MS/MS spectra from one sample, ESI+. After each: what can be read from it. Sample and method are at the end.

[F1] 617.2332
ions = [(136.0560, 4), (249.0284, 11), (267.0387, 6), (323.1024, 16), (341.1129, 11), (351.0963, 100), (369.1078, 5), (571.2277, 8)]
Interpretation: Candidate ion formulas, none certain: C21H47O16P2+ (score 0.10, explains 95%). tR 3.3 min.

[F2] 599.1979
ions = [(107.0495, 100, "C7H7O+ hydroxybenzyl"), (301.0706, 25, "C16H13O6+"), (329.1017, 32, "C18H17O6+"), (341.1019, 35, "C19H17O6+"), (353.1018, 54), (365.1018, 36), (383.1125, 53), (395.1124, 65), (407.1126, 61), (419.1124, 54, "C24H19O7+"), (431.1322, 51, "C22H23O9+"), (449.1235, 43, "C25H21O8+"), (461.1248, 35), (497.1444, 32, "C26H25O10+")]
Interpretation: [M+H]+ of C27H34O15, probably Phloretin + C-Hex, C-Hex, O=C(CCc1ccc(O)cc1)c1c(O)c(C2OC(CO)C(O)C(O)C2O)c(O)c(C2OC(CO)C(O)C(O)C2O)c1O. Likely class: Linear 1,3-diarylpropanoids. (p = 0.75). tR 4.4 min.
Possible structures for C27H34O15 [M+H]+ (probability): Phloretin + C-Hex, C-Hex, O=C(CCc1ccc(O)cc1)c1c(O)c(C2OC(CO)C(O)C(O)C2O)c(O)c(C2OC(CO)C(O)C(O)C2O)c1O 0.75; O=C(CCc1cc(C2OC(CO)C(O)C(O)C2O)c(O)c(C2OC(CO)C(O)C(O)C2O)c1)c1c(O)cc(O)cc1O 0.04; not listed 0.21

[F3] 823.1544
ions = [(77.0257, 5), (118.8807, 5), (121.1110, 5), (141.8833, 6), (278.8282, 7), (329.0827, 30, "C21H13O4+"), (336.2327, 14), (336.2705, 6), (336.2908, 7), (647.1209, 100, "C27H28NaO17+"), (745.7405, 6)]
Interpretation: Ion C33H36NaO23+, likely [M+Na]+ of C33H36O23; structure open. A better scan would help confirm this. (p = 0.90). tR 4.0 min.

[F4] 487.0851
ions = [(185.0418, 13, "C6H10NaO5+"), (227.8949, 1), (324.0247, 6, "C15H9NaO7+•"), (325.0320, 27, "C15H10NaO7+"), (430.5269, 1), (487.0849, 100, "precursor")]
Interpretation: [M+Na]+ of C21H20O12; a weak lead is Hyperoside, O=c1c(OC2OC(CO)C(O)C(O)C2O)c(-c2ccc(O)c(O)c2)oc2cc(O)cc(O)c12 or something close to it. Likely class: Flavonoids. (p = 0.64). tR 4.6 min.
Possible structures for C21H20O12 [M+Na]+ (probability): Hyperoside, O=c1c(OC2OC(CO)C(O)C(O)C2O)c(-c2ccc(O)c(O)c2)oc2cc(O)cc(O)c12 0.64; Isoquercitroside, O=c1c(OC2OC(C(O)CO)C(O)C2O)c(-c2ccc(O)c(O)c2)oc2cc(O)cc(O)c12 0.08; not listed 0.28

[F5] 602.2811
ions = [(151.0754, 5, "C9H11O2+"), (163.0752, 21, "C10H11O2+"), (167.0703, 100, "C9H11O3+"), (179.0699, 7, "C10H11O3+"), (181.0859, 6, "C10H13O3+"), (193.0862, 28, "C11H13O3+"), (233.1168, 5, "C14H17O3+"), (237.1121, 6, "C13H17O4+"), (323.1261, 4), (355.1545, 21), (387.1808, 20), (405.1913, 31, "C22H29O7+")]
Interpretation: [M+NH4]+ of C28H40O13; a weak lead is COc1cc(CC(CO)C(COC2OC(CO)C(O)C(O)C2O)Cc2cc(OC)c(O)c(OC)c2)cc(OC)c1O or something close to it. (p = 0.51). tR 4.3 min.
Possible structures for C28H40O13 [M+NH4]+ (probability): COc1cc(CC(CO)C(COC2OC(CO)C(O)C(O)C2O)Cc2cc(OC)c(O)c(OC)c2)cc(OC)c1O 0.23; COCC(Cc1cc(OC)c(O)c(OC)c1)C(COC1OC(CO)C(O)C(O)C1O)Cc1cc(O)c(O)c(OC)c1 0.04; COc1cc(CC(CO)C(CO)Cc2cc(OC)c(OC3OC(CO)C(O)C(O)C3O)c(OC)c2)cc(OC)c1O 0.03; not listed 0.70

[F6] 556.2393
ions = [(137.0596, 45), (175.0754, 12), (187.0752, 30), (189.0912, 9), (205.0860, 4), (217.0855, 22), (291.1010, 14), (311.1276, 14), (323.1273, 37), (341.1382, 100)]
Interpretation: Composition C26H38NO12+; not identified further. Much of the strong signal is not assigned to this ion. tR 3.4 min.

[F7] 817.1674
ions = [(85.0290, 10, "C4H5O2+"), (103.0394, 7, "C4H7O3+"), (127.0390, 23, "C6H7O3+"), (145.0496, 7, "C6H9O4+"), (335.0395, 100, "C15H11O9+"), (511.0717, 44, "C21H19O15+")]
Interpretation: Ion C33H37O24+, likely [M+H]+ of C33H36O24; structure open. Likely class: Flavonoids. (p = 0.88). tR 3.7 min.

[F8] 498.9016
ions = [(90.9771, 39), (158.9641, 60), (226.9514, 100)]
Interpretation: Probably not a sample metabolite as such: salt cluster ion, C7H3O10F6Na6+. (p = 0.96). tR 1.8 min.

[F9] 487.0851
ions = [(185.0421, 12, "C6H10NaO5+"), (324.0244, 7, "C15H9NaO7+•"), (325.0318, 25, "C15H10NaO7+"), (487.0847, 100, "precursor")]
Interpretation: [M+Na]+ of C21H20O12; a weak lead is Hyperoside, O=c1c(OC2OC(CO)C(O)C(O)C2O)c(-c2ccc(O)c(O)c2)oc2cc(O)cc(O)c12 or something close to it. Likely class: Flavonoids. (p = 0.65). tR 4.5 min.
Possible structures for C21H20O12 [M+Na]+ (probability): Hyperoside, O=c1c(OC2OC(CO)C(O)C(O)C2O)c(-c2ccc(O)c(O)c2)oc2cc(O)cc(O)c12 0.65; Isoquercitroside, O=c1c(OC2OC(C(O)CO)C(O)C2O)c(-c2ccc(O)c(O)c2)oc2cc(O)cc(O)c12 0.08; not listed 0.27

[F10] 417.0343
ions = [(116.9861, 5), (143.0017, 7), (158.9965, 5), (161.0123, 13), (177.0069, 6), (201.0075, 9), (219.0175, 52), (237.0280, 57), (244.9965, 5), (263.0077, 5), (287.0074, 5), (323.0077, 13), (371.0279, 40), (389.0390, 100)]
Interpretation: Reads as metal adduct ion. (p = 0.73). tR 2.6 min.

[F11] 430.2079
ions = [(67.0591, 6), (94.0818, 6), (140.9434, 6), (159.0440, 8, "C10H7O2+"), (177.0547, 23, "C10H9O3+"), (197.0952, 8), (215.1066, 90, "C14H15O2+"), (233.1171, 100, "C14H17O3+"), (430.2130, 17)]
Interpretation: Ion C20H32NO9+, likely [M+NH4]+ of C20H28O9; structure open. (p = 0.77). tR 4.5 min.

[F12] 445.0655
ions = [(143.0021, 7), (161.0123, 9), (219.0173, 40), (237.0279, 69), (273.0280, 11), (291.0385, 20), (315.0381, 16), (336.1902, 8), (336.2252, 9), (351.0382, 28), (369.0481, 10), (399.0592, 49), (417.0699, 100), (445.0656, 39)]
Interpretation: Reads as metal adduct ion. (p = 0.63). tR 3.0 min.

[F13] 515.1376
ions = [(60.0603, 4), (97.1091, 6), (173.0029, 7), (200.0063, 6), (218.0600, 5), (335.0749, 12, "C14H16NaO8+"), (336.2039, 10), (336.2454, 14), (353.0841, 100, "C14H18NaO9+"), (405.9203, 6), (482.7131, 5), (515.1377, 99, "precursor")]
Interpretation: [M+Na]+ of C20H28O14; a weak lead is 6-O-Vanilloylsucrose, COc1cc(C(=O)OCC2OC(OC3(CO)OC(CO)C(O)C3O)C(O)C(O)C2O)ccc1O or something close to it. (p = 0.57). tR 3.2 min.
Possible structures for C20H28O14 [M+Na]+ (probability): 6-O-Vanilloylsucrose, COc1cc(C(=O)OCC2OC(OC3(CO)OC(CO)C(O)C3O)C(O)C(O)C2O)ccc1O 0.57; not listed 0.43

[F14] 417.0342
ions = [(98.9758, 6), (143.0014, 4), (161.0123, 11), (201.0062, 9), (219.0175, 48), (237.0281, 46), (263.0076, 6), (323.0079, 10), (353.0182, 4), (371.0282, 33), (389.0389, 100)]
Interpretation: Reads as metal adduct ion. (p = 0.73). tR 2.6 min.

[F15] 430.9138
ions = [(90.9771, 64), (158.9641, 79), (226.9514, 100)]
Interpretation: Reads as inorganic or metal-containing ion. (p = 0.80). tR 1.8 min.

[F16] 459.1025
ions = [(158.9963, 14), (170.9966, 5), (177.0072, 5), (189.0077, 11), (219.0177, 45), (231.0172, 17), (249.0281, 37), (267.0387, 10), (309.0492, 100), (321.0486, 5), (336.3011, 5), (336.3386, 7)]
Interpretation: Candidate ion formulas, none certain: C17H25NaO11P+ (score 0.39, explains 76%). tR 1.9 min.

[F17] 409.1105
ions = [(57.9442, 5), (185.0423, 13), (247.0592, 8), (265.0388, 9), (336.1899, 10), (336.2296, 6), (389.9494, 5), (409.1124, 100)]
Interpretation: Tentative composition C17H22NaO10+. tR 3.6 min.

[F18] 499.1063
ions = [(267.0845, 5, "C11H16NaO6+"), (329.0851, 17, "C12H18NaO9+"), (371.2103, 2), (437.1049, 18, "C18H22NaO11+ (loss of CH2O3)"), (481.0966, 5, "C19H22NaO13+ (loss of H2O)"), (499.1053, 100, "precursor")]
Interpretation: Tentative composition C19H24NaO14+. (p = 0.79). tR 3.6 min.

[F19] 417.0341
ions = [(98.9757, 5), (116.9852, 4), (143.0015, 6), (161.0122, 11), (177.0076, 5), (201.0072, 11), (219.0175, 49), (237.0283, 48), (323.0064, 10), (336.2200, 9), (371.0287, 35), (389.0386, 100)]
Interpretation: Reads as metal adduct ion. (p = 0.73). tR 2.6 min.

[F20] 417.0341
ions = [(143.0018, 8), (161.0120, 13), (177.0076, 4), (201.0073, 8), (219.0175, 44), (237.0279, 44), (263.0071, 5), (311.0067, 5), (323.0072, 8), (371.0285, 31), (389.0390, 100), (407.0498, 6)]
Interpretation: Reads as metal adduct ion. (p = 0.73). tR 2.6 min.

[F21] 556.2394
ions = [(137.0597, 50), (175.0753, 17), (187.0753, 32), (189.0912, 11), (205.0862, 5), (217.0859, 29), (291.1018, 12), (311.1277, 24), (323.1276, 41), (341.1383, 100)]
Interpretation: Composition C26H38NO12+; not identified further. Much of the strong signal is not assigned to this ion. tR 3.4 min.

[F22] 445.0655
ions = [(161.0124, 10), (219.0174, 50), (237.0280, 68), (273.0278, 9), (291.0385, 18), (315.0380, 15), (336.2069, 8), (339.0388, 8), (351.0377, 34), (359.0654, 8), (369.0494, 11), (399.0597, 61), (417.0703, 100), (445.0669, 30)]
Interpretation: Reads as metal adduct ion. (p = 0.63). tR 3.0 min.

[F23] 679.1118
ions = [(185.0425, 12, "C6H10NaO5+"), (341.0275, 27, "C15H10NaO8+"), (503.0792, 100, "C21H20NaO13+"), (679.1117, 28, "precursor")]
Interpretation: Ion C27H28NaO19+, likely [M+Na]+ of C27H28O19; structure open. Likely class: Flavonoids. (p = 0.81). tR 3.8 min.
Possible structures for C27H28O19 [M+Na]+ (probability): Gossypetin 8-glucuronide 3-glucoside, O=C(O)C1OC(Oc2c(O)cc(O)c3c(=O)c(OC4OC(CO)C(O)C(O)C4O)c(-c4ccc(O)c(O)c4)oc23)C(O)C(O)C1O 0.08; Gossypetin 3-glucuronide-8-glucoside, O=C(O)C1OC(Oc2c(-c3ccc(O)c(O)c3)oc3c(OC4OC(CO)C(O)C(O)C4O)c(O)cc(O)c3c2=O)C(O)C(O)C1O 0.07; not listed 0.85

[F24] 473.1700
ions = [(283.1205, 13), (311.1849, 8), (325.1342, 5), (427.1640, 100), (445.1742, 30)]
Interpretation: Neutral losses: CO to 445.1742, CH2O2 to 427.1640. Candidate ion formulas, none certain: C19H29N4O8S+ (score 0.10, explains 100%). tR 4.1 min.

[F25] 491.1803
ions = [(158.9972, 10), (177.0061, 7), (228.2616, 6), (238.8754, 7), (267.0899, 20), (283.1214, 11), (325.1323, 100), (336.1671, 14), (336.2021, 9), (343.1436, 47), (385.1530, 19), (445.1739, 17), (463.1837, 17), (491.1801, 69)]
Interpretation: Neutral losses: CH2O2 to 445.1739. Candidate ion formulas, none certain: C19H31N4O9S+ (score 0.14, explains 84%). tR 3.5 min.

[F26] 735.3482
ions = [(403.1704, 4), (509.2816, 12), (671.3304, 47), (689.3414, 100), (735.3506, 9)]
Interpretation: Neutral losses: CH2O2 to 689.3414, CH2O2 + H2O to 671.3304. Candidate ion formulas, none certain: C40H51N2O11+ (score 0.35, explains 92%). tR 4.5 min.

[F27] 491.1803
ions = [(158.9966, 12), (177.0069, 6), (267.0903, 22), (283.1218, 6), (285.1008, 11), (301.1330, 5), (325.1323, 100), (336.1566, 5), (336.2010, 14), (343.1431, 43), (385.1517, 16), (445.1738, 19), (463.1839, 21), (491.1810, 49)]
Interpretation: Neutral losses: CH2O2 to 445.1738. Candidate ion formulas, none certain: C19H31N4O9S+ (score 0.19, explains 84%). tR 3.4 min.

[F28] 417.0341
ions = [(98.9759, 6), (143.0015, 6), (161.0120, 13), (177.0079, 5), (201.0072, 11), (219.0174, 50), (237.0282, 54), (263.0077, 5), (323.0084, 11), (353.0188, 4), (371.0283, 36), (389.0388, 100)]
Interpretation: Reads as metal adduct ion. (p = 0.73). tR 2.6 min.

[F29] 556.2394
ions = [(137.0598, 52, "C8H9O2+"), (175.0755, 16, "C11H11O2+"), (187.0754, 37, "C12H11O2+"), (189.0915, 11, "C12H13O2+"), (217.0860, 28, "C13H13O3+"), (279.1025, 4, "C18H15O3+"), (291.1009, 14, "C19H15O3+"), (311.1278, 21), (323.1276, 34), (336.2132, 8), (341.1380, 100)]
Interpretation: Composition C26H38NO12+; not identified further. Likely class: Lignan glycosides. (p = 1.00). tR 3.4 min.

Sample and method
Organism or sample type: Aeonium
MS platform: Orbitrap Fusion
Sample: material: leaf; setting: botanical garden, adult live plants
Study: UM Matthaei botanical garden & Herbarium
